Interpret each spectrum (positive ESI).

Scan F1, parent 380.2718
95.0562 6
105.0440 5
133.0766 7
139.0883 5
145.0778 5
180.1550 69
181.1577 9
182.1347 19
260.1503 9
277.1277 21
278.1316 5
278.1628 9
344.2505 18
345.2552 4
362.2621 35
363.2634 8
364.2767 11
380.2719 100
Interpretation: Losses from the precursor: 2 H2O to 344.2505. Small ions: 105.0440 C6H5N2+. No confident formula. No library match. RT 3.6 min.

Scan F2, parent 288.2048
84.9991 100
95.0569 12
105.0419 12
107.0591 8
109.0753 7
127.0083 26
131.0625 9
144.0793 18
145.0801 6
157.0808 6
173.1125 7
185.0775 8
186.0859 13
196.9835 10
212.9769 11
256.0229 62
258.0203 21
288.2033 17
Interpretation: Small ions: 109.0753 C6H9N2+. No confident formula. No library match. RT 3.5 min.

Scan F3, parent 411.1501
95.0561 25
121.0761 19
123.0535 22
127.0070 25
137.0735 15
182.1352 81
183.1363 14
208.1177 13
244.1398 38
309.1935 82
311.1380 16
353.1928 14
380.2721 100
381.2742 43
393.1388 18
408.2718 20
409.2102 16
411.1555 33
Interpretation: Losses from the precursor: H2O to 393.1388. Small ions: 121.0761 C7H9N2+. No confident formula. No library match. RT 3.6 min.

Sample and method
Sample origin: Aureoboletus mirabilis
Acquired on: impact HD
Study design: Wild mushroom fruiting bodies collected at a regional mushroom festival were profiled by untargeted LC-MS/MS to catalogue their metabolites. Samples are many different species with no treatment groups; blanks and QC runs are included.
Material: mushroom fruiting body tissue
Extract: methanol
Setting: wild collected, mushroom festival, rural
Study: Mount Pisgah Mushrooms 2019 Samples
Keywords: Mushrooms, Mount Pisgah
Repository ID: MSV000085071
